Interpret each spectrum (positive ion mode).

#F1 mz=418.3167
m/z 81.0701 intensité 3
m/z 83.0857 intensité 3
m/z 85.0649 intensité 7 [C5H9O+]
m/z 93.0699 intensité 3
m/z 95.0492 intensité 4
m/z 95.0856 intensité 5 [C7H11+]
m/z 97.0649 intensité 4
m/z 107.0856 intensité 3
m/z 109.1012 intensité 3
m/z 113.0597 intensité 27 [C6H9O2+]
m/z 131.0705 intensité 5 [C6H11O3+]
m/z 135.1169 intensité 21 [C10H15+]
m/z 153.1275 intensité 45 [C10H17O+]
m/z 171.1381 intensité 47 [C10H19O2+]
m/z 201.1639 intensité 2
m/z 237.1852 intensité 17
m/z 247.1691 intensité 3
m/z 265.1801 intensité 10
m/z 283.1906 intensité 100
m/z 301.2011 intensité 18 [C16H29O5+]
Assignment: Tentative composition C22H44NO6+. Estimated probability 0.67. Eluted at 629 s.

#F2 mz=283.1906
m/z 77.0060 intensité 11
m/z 79.0545 intensité 16 [C6H7+]
m/z 81.0701 intensité 51 [C6H9+]
m/z 83.0858 intensité 59 [C6H11+]
m/z 85.0650 intensité 15 [C5H9O+]
m/z 93.0700 intensité 28 [C7H9+]
m/z 95.0856 intensité 84 [C7H11+]
m/z 97.1013 intensité 19 [C7H13+]
m/z 101.0598 intensité 22 [C5H9O2+]
m/z 105.0698 intensité 11 [C8H9+]
m/z 107.0856 intensité 100 [C8H11+]
m/z 109.1013 intensité 67 [C8H13+]
m/z 111.0805 intensité 18 [C7H11O+]
m/z 113.0598 intensité 31 [C6H9O2+]
m/z 114.9616 intensité 12
m/z 119.0858 intensité 12 [C9H11+]
m/z 121.0654 intensité 10 [C8H9O+]
m/z 121.1013 intensité 33 [C9H13+]
m/z 123.1168 intensité 56 [C9H15+]
m/z 129.0910 intensité 12 [C7H13O2+]
m/z 133.1016 intensité 11 [C10H13+]
m/z 135.1170 intensité 54 [C10H15+]
m/z 137.1328 intensité 25 [C10H17+]
m/z 147.1171 intensité 14 [C11H15+]
m/z 149.1326 intensité 24 [C11H17+]
m/z 151.1123 intensité 12 [C10H15O+]
m/z 151.1485 intensité 13 [C11H19+]
m/z 153.1276 intensité 25 [C10H17O+]
m/z 161.1327 intensité 13 [C12H17+]
m/z 163.1484 intensité 28 [C12H19+]
m/z 165.1278 intensité 15 [C11H17O+]
m/z 177.1638 intensité 28 [C13H21+]
m/z 233.2265 intensité 35
m/z 247.1693 intensité 14 [C16H23O2+ (2 H2O lost)]
m/z 265.1581 intensité 11
m/z 265.2209 intensité 10
Assignment: Ion formula C16H27O4+; adduct and structure open. This scan alone may not settle the call. Estimated probability 0.96. Eluted at 629 s.

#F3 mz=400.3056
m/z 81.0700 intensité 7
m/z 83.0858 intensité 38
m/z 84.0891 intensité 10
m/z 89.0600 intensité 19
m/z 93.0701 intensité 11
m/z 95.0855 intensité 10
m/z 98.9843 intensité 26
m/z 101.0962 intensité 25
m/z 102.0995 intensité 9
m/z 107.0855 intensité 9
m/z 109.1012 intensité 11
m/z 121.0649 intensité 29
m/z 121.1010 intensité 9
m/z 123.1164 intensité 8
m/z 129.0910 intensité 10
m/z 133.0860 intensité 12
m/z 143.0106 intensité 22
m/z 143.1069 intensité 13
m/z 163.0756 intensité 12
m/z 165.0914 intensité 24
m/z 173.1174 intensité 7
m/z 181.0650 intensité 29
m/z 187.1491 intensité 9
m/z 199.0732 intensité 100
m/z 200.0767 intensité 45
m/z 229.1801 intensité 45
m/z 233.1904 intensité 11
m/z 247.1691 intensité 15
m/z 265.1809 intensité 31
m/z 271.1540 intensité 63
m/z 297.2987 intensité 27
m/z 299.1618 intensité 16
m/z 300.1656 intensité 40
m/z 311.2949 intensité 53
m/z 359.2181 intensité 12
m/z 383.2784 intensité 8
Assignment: Likely formula C22H38O5 ([M+NH4]+, ion C22H42NO5+). Eluted at 631 s.

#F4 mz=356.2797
m/z 83.0857 intensité 44 [C6H11+]
m/z 89.0598 intensité 3
m/z 107.0857 intensité 2
m/z 109.0649 intensité 8 [C7H9O+]
m/z 109.1014 intensité 3
m/z 121.0650 intensité 6 [C8H9O+]
m/z 121.1013 intensité 4 [C9H13+]
m/z 123.0805 intensité 28 [C8H11O+]
m/z 129.0911 intensité 32 [C7H13O2+]
m/z 133.0863 intensité 2
m/z 133.1012 intensité 2
m/z 135.1169 intensité 3
m/z 149.0960 intensité 2
m/z 161.1327 intensité 10 [C12H17+]
m/z 165.0914 intensité 6 [C10H13O2+]
m/z 173.1328 intensité 3
m/z 175.1483 intensité 10 [C13H19+]
m/z 179.1432 intensité 5 [C12H19O+]
m/z 185.1328 intensité 3
m/z 193.1588 intensité 8 [C13H21O+]
m/z 203.1433 intensité 16
m/z 221.1539 intensité 100
m/z 227.1277 intensité 12 [C12H19O4+]
m/z 239.1645 intensité 8 [C14H23O3+]
m/z 320.2563 intensité 16
m/z 321.2428 intensité 23 [C20H33O3+ (H2O + NH3 lost)]
Assignment: Likely formula C20H34O4 ([M+NH4]+, ion C20H38NO4+). This scan alone may not settle the call. Estimated probability 0.72. Eluted at 631 s.

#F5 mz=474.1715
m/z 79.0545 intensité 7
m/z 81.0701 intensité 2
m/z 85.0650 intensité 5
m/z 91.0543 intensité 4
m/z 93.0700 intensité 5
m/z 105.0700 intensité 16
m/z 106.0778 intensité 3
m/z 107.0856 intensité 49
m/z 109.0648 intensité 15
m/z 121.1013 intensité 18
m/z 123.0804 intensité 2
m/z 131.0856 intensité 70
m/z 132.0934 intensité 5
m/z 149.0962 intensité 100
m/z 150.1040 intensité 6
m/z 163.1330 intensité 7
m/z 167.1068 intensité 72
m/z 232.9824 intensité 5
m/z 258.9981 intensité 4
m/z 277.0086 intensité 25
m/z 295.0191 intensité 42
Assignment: Small ions: 163.1330 C8H19O3+, 149.0962 C10H13O+, 131.0856 C10H11+, 121.1013 C9H13+, 109.0648 C7H9O+, 107.0856 C8H11+, 105.0700 C8H9+, 79.0545 C6H7+. Eluted at 631 s.

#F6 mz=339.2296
m/z 81.0701 intensité 11 [C6H9+]
m/z 82.9896 intensité 8 [H4O3P+]
m/z 83.0858 intensité 47 [C6H11+]
m/z 85.0649 intensité 5 [C5H9O+]
m/z 89.0599 intensité 37 [C4H9O2+]
m/z 93.0700 intensité 8 [C7H9+]
m/z 95.0493 intensité 46 [C6H7O+]
m/z 95.0857 intensité 13 [C7H11+]
m/z 101.0963 intensité 12 [C6H13O+]
m/z 105.0701 intensité 8 [C8H9+]
m/z 107.0857 intensité 11 [C8H11+]
m/z 109.1012 intensité 14 [C8H13+]
m/z 113.0598 intensité 45 [C6H9O2+]
m/z 119.0859 intensité 9 [C9H11+]
m/z 121.1014 intensité 21 [C9H13+]
m/z 123.0805 intensité 25 [C8H11O+]
m/z 123.1171 intensité 6 [C9H15+]
m/z 133.1014 intensité 8 [C10H13+]
m/z 135.1171 intensité 7 [C10H15+]
m/z 145.1017 intensité 8 [C11H13+]
m/z 145.1224 intensité 17 [C8H17O2+]
m/z 147.1170 intensité 6 [C11H15+]
m/z 149.1327 intensité 6 [C11H17+]
m/z 153.0313 intensité 9 [C4H10O4P+]
m/z 159.1172 intensité 9 [C12H15+]
m/z 161.1328 intensité 15 [C12H17+]
m/z 163.1122 intensité 6 [C11H15O+]
m/z 163.1332 intensité 12
m/z 171.0420 intensité 7 [C4H12O5P+]
m/z 175.1481 intensité 10 [C13H19+]
m/z 185.1329 intensité 8 [C14H17+]
m/z 203.1436 intensité 19 [C14H19O+]
m/z 207.1383 intensité 6 [C13H19O2+]
m/z 221.1539 intensité 100 [C14H21O2+]
m/z 227.1046 intensité 61 [C8H20O5P+]
m/z 239.1644 intensité 26
Assignment: Tentative composition C16H36O5P+. This scan alone may not settle the call. Estimated probability 0.86. Eluted at 632 s.

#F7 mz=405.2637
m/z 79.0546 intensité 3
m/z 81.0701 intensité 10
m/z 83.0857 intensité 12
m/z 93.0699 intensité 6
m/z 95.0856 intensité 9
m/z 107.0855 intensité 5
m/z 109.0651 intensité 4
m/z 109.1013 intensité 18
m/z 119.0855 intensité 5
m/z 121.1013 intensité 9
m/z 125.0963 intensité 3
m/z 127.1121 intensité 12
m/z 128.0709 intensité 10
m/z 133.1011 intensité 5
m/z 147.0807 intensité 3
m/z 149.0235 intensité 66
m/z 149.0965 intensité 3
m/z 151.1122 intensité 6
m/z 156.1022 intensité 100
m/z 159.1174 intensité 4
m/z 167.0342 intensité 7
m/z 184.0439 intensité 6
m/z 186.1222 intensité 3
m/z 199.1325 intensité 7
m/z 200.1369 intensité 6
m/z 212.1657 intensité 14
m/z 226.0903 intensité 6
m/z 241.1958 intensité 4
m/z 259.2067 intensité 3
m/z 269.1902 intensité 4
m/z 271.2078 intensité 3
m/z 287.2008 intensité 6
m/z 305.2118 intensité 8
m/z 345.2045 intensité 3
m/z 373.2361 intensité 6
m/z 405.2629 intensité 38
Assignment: Tentative composition C24H37O5+. This scan alone may not settle the call. Eluted at 632 s.

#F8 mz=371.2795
m/z 79.0546 intensité 3
m/z 81.0701 intensité 5 [C6H9+]
m/z 83.0858 intensité 51 [C6H11+]
m/z 85.0650 intensité 3
m/z 91.0543 intensité 5 [C7H7+]
m/z 93.0700 intensité 31 [C7H9+]
m/z 95.0856 intensité 25 [C7H11+]
m/z 97.1015 intensité 3
m/z 107.0858 intensité 6 [C8H11+]
m/z 109.1015 intensité 5 [C8H13+]
m/z 111.0803 intensité 2
m/z 111.1168 intensité 5 [C8H15+]
m/z 117.0699 intensité 2
m/z 119.0858 intensité 3
m/z 121.1012 intensité 4
m/z 123.1171 intensité 3
m/z 127.0754 intensité 3
m/z 135.0805 intensité 25 [C9H11O+]
m/z 147.1169 intensité 3
m/z 149.0964 intensité 2
m/z 149.1319 intensité 2
m/z 153.0912 intensité 100 [C9H13O2+]
m/z 171.1019 intensité 32 [C9H15O3+]
m/z 173.1321 intensité 2
m/z 191.1437 intensité 2
m/z 209.1535 intensité 8 [C13H21O2+]
m/z 225.1655 intensité 2
m/z 236.1729 intensité 2
m/z 253.1809 intensité 6 [C15H25O3+]
m/z 268.2637 intensité 28
m/z 271.1925 intensité 3
m/z 325.3303 intensité 2
m/z 326.3322 intensité 9
m/z 353.2864 intensité 4
Assignment: Tentative composition C21H39O5+. Estimated probability 0.84. Eluted at 633 s.

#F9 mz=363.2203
m/z 81.0701 intensité 24 [C6H9+]
m/z 83.0857 intensité 26 [C6H11+]
m/z 85.1013 intensité 31 [C6H13+]
m/z 90.9767 intensité 39
m/z 91.0543 intensité 57 [C7H7+]
m/z 93.0699 intensité 16 [C7H9+]
m/z 95.0855 intensité 24 [C7H11+]
m/z 99.0440 intensité 29 [C5H7O2+]
m/z 105.0006 intensité 96 [C3H5O2S+]
m/z 105.0336 intensité 15 [C7H5O+]
m/z 105.0698 intensité 15 [C8H9+]
m/z 107.0857 intensité 22 [C8H11+]
m/z 109.0648 intensité 16 [C7H9O+]
m/z 109.1011 intensité 22 [C8H13+]
m/z 119.0856 intensité 98 [C9H11+]
m/z 121.1013 intensité 16 [C9H13+]
m/z 129.0697 intensité 44 [C10H9+]
m/z 133.1009 intensité 20 [C10H13+]
m/z 137.0964 intensité 25 [C9H13O+]
m/z 147.0803 intensité 35 [C10H11O+]
m/z 147.1165 intensité 14 [C11H15+]
m/z 151.1121 intensité 46 [C10H15O+]
m/z 157.1010 intensité 15 [C12H13+]
m/z 158.9635 intensité 16
m/z 159.1173 intensité 20 [C12H15+]
m/z 161.0963 intensité 16 [C11H13O+]
m/z 175.1124 intensité 14 [C12H15O+]
m/z 175.1480 intensité 14 [C13H19+]
m/z 177.0218 intensité 26 [C6H9O4S+]
m/z 185.1326 intensité 19 [C14H17+]
m/z 187.1494 intensité 13
m/z 203.1430 intensité 23
m/z 221.1534 intensité 13
m/z 245.1541 intensité 13 [C16H21O2+]
m/z 263.1662 intensité 100
m/z 345.2812 intensité 12
Assignment: Likely formula C18H34O5S ([M+H]+, ion C18H35O5S+). This scan alone may not settle the call. Estimated probability 0.78. Eluted at 633 s.

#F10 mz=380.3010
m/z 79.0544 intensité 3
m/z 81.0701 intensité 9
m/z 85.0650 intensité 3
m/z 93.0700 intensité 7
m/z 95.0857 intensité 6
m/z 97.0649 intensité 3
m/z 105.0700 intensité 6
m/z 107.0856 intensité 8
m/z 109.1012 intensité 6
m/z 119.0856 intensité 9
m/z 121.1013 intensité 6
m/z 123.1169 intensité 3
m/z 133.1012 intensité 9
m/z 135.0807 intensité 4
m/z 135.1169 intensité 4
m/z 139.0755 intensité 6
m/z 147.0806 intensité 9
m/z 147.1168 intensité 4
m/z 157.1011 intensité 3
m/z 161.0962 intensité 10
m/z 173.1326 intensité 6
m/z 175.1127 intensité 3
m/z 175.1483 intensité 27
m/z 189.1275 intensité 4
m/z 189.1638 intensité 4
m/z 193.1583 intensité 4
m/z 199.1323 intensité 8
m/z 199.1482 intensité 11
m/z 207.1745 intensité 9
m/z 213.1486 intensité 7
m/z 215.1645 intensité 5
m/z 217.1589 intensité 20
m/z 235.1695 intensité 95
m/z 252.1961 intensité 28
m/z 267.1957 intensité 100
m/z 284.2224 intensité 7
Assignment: Tentative composition C19H42NO6+. This scan alone may not settle the call. Eluted at 633 s.

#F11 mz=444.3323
m/z 87.0443 intensité 4
m/z 89.0598 intensité 78
m/z 91.0544 intensité 4
m/z 93.0700 intensité 11 [C7H9+]
m/z 95.0493 intensité 2
m/z 119.0858 intensité 2
m/z 121.0649 intensité 68 [C8H9O+]
m/z 133.0860 intensité 63
m/z 135.0805 intensité 2
m/z 147.0806 intensité 11 [C10H11O+]
m/z 149.0962 intensité 3
m/z 163.1120 intensité 3
m/z 165.0912 intensité 47 [C10H13O2+]
m/z 177.1126 intensité 10
m/z 199.0733 intensité 2
m/z 209.1174 intensité 21 [C12H17O3+]
m/z 227.1280 intensité 5 [C12H19O4+]
m/z 233.1902 intensité 22 [C16H25O+]
m/z 271.1545 intensité 4
m/z 277.2165 intensité 24
m/z 299.1624 intensité 2
m/z 315.1806 intensité 100 [C16H27O6+]
m/z 321.2420 intensité 3
m/z 427.3057 intensité 34 [C24H43O6+ (NH3 lost)]
Assignment: Likely CC(C)(C)CC(C)(C)c1ccc(OCCOCCOCCOCCOCCO)cc1 (C24H42O6, [M+NH4]+). Likely class: Benzene and substituted derivatives. Estimated probability 0.76. Eluted at 634 s.
Structure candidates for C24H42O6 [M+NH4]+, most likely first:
- CC(C)(C)CC(C)(C)c1ccc(OCCOCCOCCOCCOCCO)cc1 76%
- something else 24%

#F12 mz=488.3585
m/z 81.0701 intensité 4 [C6H9+]
m/z 83.0857 intensité 3
m/z 87.0440 intensité 6 [C4H7O2+]
m/z 89.0598 intensité 100
m/z 93.0698 intensité 9 [C7H9+]
m/z 95.0492 intensité 3
m/z 99.0437 intensité 3
m/z 107.0857 intensité 4 [C8H11+]
m/z 109.1012 intensité 3
m/z 119.0856 intensité 5 [C9H11+]
m/z 121.0648 intensité 53 [C8H9O+]
m/z 123.0803 intensité 3
m/z 133.0860 intensité 74
m/z 135.0805 intensité 4 [C9H11O+]
m/z 135.1161 intensité 3
m/z 141.0910 intensité 4
m/z 147.0806 intensité 17 [C10H11O+]
m/z 149.0962 intensité 7 [C10H13O+]
m/z 153.0911 intensité 3
m/z 161.1320 intensité 3
m/z 163.1116 intensité 4 [C11H15O+]
m/z 165.0911 intensité 44 [C10H13O2+]
m/z 167.1059 intensité 4
m/z 177.1123 intensité 19
m/z 191.1071 intensité 3
m/z 209.1172 intensité 16 [C12H17O3+]
m/z 233.1900 intensité 36 [C16H25O+]
m/z 235.1329 intensité 3
m/z 271.1541 intensité 6 [C14H23O5+]
m/z 277.2166 intensité 49
m/z 303.2318 intensité 3
m/z 315.1784 intensité 4
m/z 321.2420 intensité 7
m/z 359.2066 intensité 48 [C18H31O7+]
m/z 418.9953 intensité 3
m/z 471.3333 intensité 37 [C26H47O7+ (NH3 lost)]
Assignment: Likely CC(C)(C)CC(C)(C)c1ccc(OCCOCCOCCOCCOCCOCCO)cc1 (C26H46O7, [M+NH4]+). Likely class: Benzene and substituted derivatives. Estimated probability 0.77. Eluted at 634 s.
Structure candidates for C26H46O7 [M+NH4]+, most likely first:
- CC(C)(C)CC(C)(C)c1ccc(OCCOCCOCCOCCOCCOCCO)cc1 77%
- something else 23%

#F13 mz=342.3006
m/z 81.0700 intensité 16 [C6H9+]
m/z 83.0859 intensité 15 [C6H11+]
m/z 85.0650 intensité 6 [C5H9O+]
m/z 93.0702 intensité 5 [C7H9+]
m/z 95.0856 intensité 23 [C7H11+]
m/z 97.0646 intensité 5 [C6H9O+]
m/z 97.1013 intensité 11 [C7H13+]
m/z 107.0856 intensité 11 [C8H11+]
m/z 109.1015 intensité 19 [C8H13+]
m/z 111.0805 intensité 5 [C7H11O+]
m/z 111.1169 intensité 5 [C8H15+]
m/z 119.0855 intensité 9 [C9H11+]
m/z 121.1011 intensité 10 [C9H13+]
m/z 123.1167 intensité 9 [C9H15+]
m/z 125.0960 intensité 4 [C8H13O+]
m/z 133.1014 intensité 10 [C10H13+]
m/z 135.1170 intensité 7 [C10H15+]
m/z 147.1167 intensité 11 [C11H15+]
m/z 149.1328 intensité 11 [C11H17+]
m/z 156.1021 intensité 18 [C8H14NO2+]
m/z 161.1325 intensité 5 [C12H17+]
m/z 165.1274 intensité 7 [C11H17O+]
m/z 167.1435 intensité 6 [C11H19O+]
m/z 184.1696 intensité 10 [C11H22NO+]
m/z 189.1637 intensité 26
m/z 200.1650 intensité 5 [C11H22NO2+]
m/z 202.1806 intensité 5 [C11H24NO2+]
m/z 207.1744 intensité 18
m/z 225.1848 intensité 8 [C14H25O2+]
m/z 242.1747 intensité 5 [C13H24NO3+]
m/z 242.2116 intensité 100 [C14H28NO2+]
m/z 275.2013 intensité 4
m/z 297.2245 intensité 20
m/z 300.2323 intensité 5
m/z 307.2626 intensité 11 [C20H35O2+ (H2O + NH3 lost)]
m/z 324.2379 intensité 5
Assignment: Tentative composition C20H40NO3+. Estimated probability 0.84. Eluted at 635 s.

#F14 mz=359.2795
m/z 81.0702 intensité 50 [C6H9+]
m/z 83.0855 intensité 57 [C6H11+]
m/z 93.0702 intensité 35 [C7H9+]
m/z 95.0856 intensité 54 [C7H11+]
m/z 97.1012 intensité 25 [C7H13+]
m/z 99.0440 intensité 16 [C5H7O2+]
m/z 105.0338 intensité 17 [C7H5O+]
m/z 105.0702 intensité 17 [C8H9+]
m/z 107.0856 intensité 31 [C8H11+]
m/z 109.1011 intensité 60 [C8H13+]
m/z 119.0853 intensité 20 [C9H11+]
m/z 121.1010 intensité 27 [C9H13+]
m/z 123.1169 intensité 19 [C9H15+]
m/z 131.0855 intensité 21 [C10H11+]
m/z 133.1013 intensité 23 [C10H13+]
m/z 141.0913 intensité 19 [C8H13O2+]
m/z 143.0852 intensité 19 [C11H11+]
m/z 145.1012 intensité 30 [C11H13+]
m/z 147.0811 intensité 21 [C10H11O+]
m/z 147.1171 intensité 27 [C11H15+]
m/z 159.1017 intensité 28 [C8H15O3+]
m/z 159.1167 intensité 22 [C12H15+]
m/z 171.1183 intensité 19
m/z 175.1111 intensité 18 [C12H15O+]
m/z 213.1281 intensité 17
m/z 215.1082 intensité 21
m/z 215.1389 intensité 19
m/z 241.1229 intensité 34
m/z 259.1356 intensité 19
m/z 259.1708 intensité 23
m/z 285.1814 intensité 20
m/z 299.1982 intensité 17
m/z 323.2374 intensité 19
m/z 341.2122 intensité 23
m/z 341.2511 intensité 24
m/z 341.2869 intensité 100
Assignment: Tentative composition C20H39O5+. Estimated probability 0.85. Eluted at 636 s.

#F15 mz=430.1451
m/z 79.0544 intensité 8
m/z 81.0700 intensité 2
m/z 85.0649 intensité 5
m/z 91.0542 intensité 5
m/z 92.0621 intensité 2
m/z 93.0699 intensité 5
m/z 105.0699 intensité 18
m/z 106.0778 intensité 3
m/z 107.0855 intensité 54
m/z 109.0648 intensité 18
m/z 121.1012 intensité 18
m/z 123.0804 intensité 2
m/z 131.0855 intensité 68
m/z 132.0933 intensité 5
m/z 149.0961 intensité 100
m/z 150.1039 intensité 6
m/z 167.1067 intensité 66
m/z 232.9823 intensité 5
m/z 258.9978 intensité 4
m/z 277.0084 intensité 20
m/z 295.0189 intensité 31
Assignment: Small ions: 149.0961 C10H13O+, 131.0855 C10H11+, 121.1012 C9H13+, 109.0648 C7H9O+, 107.0855 C8H11+, 105.0699 C8H9+, 79.0544 C6H7+. Tentative formulas, best first: C26H21FNO4+ (score 0.16, explains 82%); C29H20NO3+ (score 0.11, explains 82%). Eluted at 636 s.

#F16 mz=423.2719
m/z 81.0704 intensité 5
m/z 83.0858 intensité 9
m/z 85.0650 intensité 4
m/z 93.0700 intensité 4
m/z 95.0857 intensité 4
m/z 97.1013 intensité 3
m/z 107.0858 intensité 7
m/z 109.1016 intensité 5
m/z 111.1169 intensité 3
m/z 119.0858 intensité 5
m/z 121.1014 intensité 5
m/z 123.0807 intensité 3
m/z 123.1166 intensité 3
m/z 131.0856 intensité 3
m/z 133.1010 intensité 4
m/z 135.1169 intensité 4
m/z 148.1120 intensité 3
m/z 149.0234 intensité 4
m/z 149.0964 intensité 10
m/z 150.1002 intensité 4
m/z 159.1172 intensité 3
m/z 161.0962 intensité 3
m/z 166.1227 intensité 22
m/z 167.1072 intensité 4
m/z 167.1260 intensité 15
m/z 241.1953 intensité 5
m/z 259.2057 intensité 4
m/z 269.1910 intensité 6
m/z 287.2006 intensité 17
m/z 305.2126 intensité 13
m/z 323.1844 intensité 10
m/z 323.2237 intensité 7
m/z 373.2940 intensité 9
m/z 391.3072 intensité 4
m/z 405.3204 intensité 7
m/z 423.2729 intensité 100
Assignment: Small ions: 167.1072 C10H15O2+, 166.1227 C10H16NO+, 159.1172 C12H15+, 149.0964 C10H13O+, 148.1120 C10H14N+, 135.1169 C10H15+, 133.1010 C10H13+, 131.0856 C10H11+, 123.1166 C9H15+, 123.0807 C8H11O+, 121.1014 C9H13+, 119.0858 C9H11+, 111.1169 C8H15+, 109.1016 C8H13+, 107.0858 C8H11+, 97.1013 C7H13+, 95.0857 C7H11+, 93.0700 C7H9+, 85.0650 C5H9O+, 83.0858 C6H11+, 81.0704 C6H9+. Eluted at 637 s.

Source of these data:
Source given for the study: environmental samples
MS platform: Q Exactive
Sample: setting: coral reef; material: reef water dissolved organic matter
Data set: Moorea2021 Diel PearlJam Recharge
Accession: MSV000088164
